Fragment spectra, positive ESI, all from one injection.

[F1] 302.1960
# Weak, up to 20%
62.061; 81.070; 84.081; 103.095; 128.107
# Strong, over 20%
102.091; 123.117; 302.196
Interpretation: Tentatively CC1(C)CC(OC(=O)CCC(=O)O)CC(C)(C)N1CCO (C15H27NO5, [M+H]+). Retention time: 0.6 min.
Ranked candidates for C15H27NO5 [M+H]+: 66% CC1(C)CC(OC(=O)CCC(=O)O)CC(C)(C)N1CCO | 5% CC1(C)CC(O)CC(C)(C)N1CCOC(=O)CCC(=O)O | 4% CCON1C(C)(C)CC(OC(=O)CCC(=O)O)CC1(C)C | 3% CC(O)N1C(C)(C)CC(OC(=O)CCC(=O)O)CC1(C)C | 22% none of these
Peak formulas, by exact mass: 62.061 C2H8NO+ | 81.070 C6H9+ | 84.081 C5H10N+ | 102.091 C5H12NO+ | 123.117 C9H15+ loss of C6H13NO5 | 302.196 C15H28NO5+ (precursor)

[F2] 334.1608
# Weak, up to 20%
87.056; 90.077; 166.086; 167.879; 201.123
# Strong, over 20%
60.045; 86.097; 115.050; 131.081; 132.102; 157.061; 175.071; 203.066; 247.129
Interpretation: Tentatively Ser-Asp-Leu, CC(C)CC(NC(=O)C(CC(=O)O)NC(=O)C(N)CO)C(=O)O or a related isomer (C13H23N3O7, [M+H]+). Class: Polypeptides. Retention time: 0.7 min.
Ranked candidates for C13H23N3O7 [M+H]+: 23% Ser-Asp-Leu, CC(C)CC(NC(=O)C(CC(=O)O)NC(=O)C(N)CO)C(=O)O | 8% Ser-Asp-Ile, CCC(C)C(NC(=O)C(CC(=O)O)NC(=O)C(N)CO)C(=O)O | 69% none of these
Peak formulas, by exact mass: 60.045 C2H6NO+ | 86.097 C5H12N+ | 87.056 C3H7N2O+ | 115.050 C4H7N2O2+ | 131.081 C5H11N2O2+ | 132.102 C6H14NO2+ | 157.061 C6H9N2O3+ loss of C7H15NO4 | 166.086 C9H12NO2+ loss of C4H12N2O5 | 175.071 C6H11N2O4+ loss of C7H13NO3 | 201.123 C9H17N2O3+ loss of C4H7NO4 | 203.066 C7H11N2O5+ loss of C6H13NO2 | 247.129 C10H19N2O5+ loss of C3H5NO2

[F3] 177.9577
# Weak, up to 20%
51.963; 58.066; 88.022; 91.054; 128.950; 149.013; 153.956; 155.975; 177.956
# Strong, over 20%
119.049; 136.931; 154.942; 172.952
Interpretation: Reads as inorganic or metal-containing ion. Retention time: 0.7 min.

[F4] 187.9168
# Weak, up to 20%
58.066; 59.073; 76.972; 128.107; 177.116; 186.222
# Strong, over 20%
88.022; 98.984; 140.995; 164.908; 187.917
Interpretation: Reads as inorganic or metal-containing ion. This scan alone may not settle the call. Retention time: 0.7 min.

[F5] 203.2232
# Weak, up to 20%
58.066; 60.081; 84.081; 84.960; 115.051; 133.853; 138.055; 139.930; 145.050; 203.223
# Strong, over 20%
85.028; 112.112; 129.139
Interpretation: Spermine, NCCCNCCCCNCCCN; C10H26N4, [M+H]+. No standard was run. Some main peaks are unassigned, so the spectrum may be mixed. Retention time: 0.7 min.

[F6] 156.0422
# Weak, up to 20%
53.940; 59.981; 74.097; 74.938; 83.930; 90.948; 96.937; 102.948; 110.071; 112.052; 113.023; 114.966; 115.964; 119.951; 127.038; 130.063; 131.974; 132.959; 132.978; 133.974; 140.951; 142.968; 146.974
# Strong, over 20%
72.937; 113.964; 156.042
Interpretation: Reads as inorganic or metal-containing ion. This scan alone may not settle the call. Retention time: 0.8 min.

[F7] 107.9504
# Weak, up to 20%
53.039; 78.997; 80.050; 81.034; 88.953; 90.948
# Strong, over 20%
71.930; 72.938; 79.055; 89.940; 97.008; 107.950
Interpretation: Reads as inorganic or metal-containing ion. Retention time: 0.8 min.

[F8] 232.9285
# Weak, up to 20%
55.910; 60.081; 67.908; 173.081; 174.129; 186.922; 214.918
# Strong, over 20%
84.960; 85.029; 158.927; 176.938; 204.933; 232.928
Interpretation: Reads as inorganic or metal-containing ion. Retention time: 0.8 min.

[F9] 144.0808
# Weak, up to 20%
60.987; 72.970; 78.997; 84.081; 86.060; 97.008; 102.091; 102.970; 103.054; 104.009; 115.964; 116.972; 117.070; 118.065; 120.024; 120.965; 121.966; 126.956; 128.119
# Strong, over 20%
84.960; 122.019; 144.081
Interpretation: Tentative composition C10H10N+. Possibly formed in the source. Retention time: 0.9 min.

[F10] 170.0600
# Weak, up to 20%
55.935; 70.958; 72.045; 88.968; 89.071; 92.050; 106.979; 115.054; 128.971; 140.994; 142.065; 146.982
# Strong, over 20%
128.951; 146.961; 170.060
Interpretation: Tentatively Indoleacrylic acid, O=C(O)C=Cc1c[nH]c2ccccc12 (C11H9NO2, [M+H-H2O]+). Retention time: 0.9 min.

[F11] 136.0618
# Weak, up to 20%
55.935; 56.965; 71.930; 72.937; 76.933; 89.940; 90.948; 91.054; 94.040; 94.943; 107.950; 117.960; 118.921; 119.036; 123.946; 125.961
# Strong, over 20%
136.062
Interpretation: Reads as inorganic or metal-containing ion. Retention time: 0.9 min.

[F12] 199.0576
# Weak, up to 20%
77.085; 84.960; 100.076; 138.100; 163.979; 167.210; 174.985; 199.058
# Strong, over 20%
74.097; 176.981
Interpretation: No confident match or formula. Retention time: 0.9 min.

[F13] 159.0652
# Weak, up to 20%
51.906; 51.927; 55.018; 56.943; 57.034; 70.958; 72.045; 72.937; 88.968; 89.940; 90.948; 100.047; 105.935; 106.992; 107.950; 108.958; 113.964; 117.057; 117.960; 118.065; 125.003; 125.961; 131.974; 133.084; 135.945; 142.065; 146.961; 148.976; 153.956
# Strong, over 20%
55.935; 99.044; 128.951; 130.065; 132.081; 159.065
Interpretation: Tentative composition C7H11O4+. Retention time: 0.9 min.

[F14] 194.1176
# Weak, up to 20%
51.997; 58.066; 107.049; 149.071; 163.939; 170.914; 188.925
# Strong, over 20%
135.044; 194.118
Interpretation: Tentatively (4-carboxyphenyl)methyl-trimethylazanium, C[N+](C)(C)Cc1ccc(C(=O)O)cc1 (C11H16NO2, [M]+). Retention time: 1.0 min.
Ranked candidates for C11H16NO2 [M]+: 57% (4-carboxyphenyl)methyl-trimethylazanium, C[N+](C)(C)Cc1ccc(C(=O)O)cc1 | 6% (3-carboxyphenyl)methyl-trimethylazanium, C[N+](C)(C)Cc1cccc(C(=O)O)c1 | 37% none of these
Peak formulas, by exact mass: 58.066 C3H8N+ loss of C8H8O2 | 107.049 C7H7O+ loss of C4H9NO | 135.044 C8H7O2+ loss of C3H9N | 194.118 C11H16NO2+ (precursor)

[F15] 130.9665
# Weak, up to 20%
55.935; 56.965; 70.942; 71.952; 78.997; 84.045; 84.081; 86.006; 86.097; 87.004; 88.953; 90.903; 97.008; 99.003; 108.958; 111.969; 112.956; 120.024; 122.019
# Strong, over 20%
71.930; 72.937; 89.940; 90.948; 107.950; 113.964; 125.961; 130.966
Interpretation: Likely iron adduct ion: FeC2H5NO2+. Retention time: 1.1 min.

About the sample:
Sample origin: Mus musculus
Instrument: Q Exactive
Preparation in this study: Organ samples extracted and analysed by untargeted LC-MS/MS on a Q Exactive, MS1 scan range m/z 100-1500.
Run details: sex: female
Study: ABX 3D Mouse Plates 22-28
